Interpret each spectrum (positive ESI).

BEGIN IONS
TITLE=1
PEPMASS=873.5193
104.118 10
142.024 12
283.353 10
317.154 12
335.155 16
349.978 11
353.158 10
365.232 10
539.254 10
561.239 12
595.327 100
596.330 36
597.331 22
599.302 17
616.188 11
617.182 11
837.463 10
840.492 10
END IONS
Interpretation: Low-mass fragments fit 104.118 C4H14N3+. It comes off at 6.6 min.

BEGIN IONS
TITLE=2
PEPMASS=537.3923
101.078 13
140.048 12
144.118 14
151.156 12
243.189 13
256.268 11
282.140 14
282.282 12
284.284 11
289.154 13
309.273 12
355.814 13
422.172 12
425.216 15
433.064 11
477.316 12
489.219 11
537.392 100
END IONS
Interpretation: Best ion formula, uncertain: C35H53O4+. Much of the strong signal is not assigned to this ion. It comes off at 8.8 min.

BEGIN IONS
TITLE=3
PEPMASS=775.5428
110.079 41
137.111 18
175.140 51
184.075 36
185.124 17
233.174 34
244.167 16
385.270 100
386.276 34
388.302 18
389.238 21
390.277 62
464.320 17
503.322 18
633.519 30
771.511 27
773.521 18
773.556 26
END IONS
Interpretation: No confident match or formula. It comes off at 10.2 min.

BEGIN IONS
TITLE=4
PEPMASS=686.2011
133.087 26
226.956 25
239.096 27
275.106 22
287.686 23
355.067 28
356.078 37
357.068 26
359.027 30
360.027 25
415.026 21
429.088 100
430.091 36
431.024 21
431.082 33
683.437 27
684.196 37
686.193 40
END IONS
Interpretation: Unknown. It comes off at 12.1 min.

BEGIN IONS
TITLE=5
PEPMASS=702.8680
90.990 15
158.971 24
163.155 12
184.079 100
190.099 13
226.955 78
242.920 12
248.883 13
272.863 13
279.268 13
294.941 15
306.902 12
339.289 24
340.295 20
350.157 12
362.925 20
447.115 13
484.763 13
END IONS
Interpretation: Low-mass fragments fit 163.155 C6H19N4O+. It comes off at 13.2 min.

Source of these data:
Organism: Mus musculus
Acquired on: maXis
Extract: ethanol-water (9:1)
Sex: female
Method: extraction ethanol-water (9:1); C18 positive ESI
Genotype: specific pathogen free
Health: healthy
Study: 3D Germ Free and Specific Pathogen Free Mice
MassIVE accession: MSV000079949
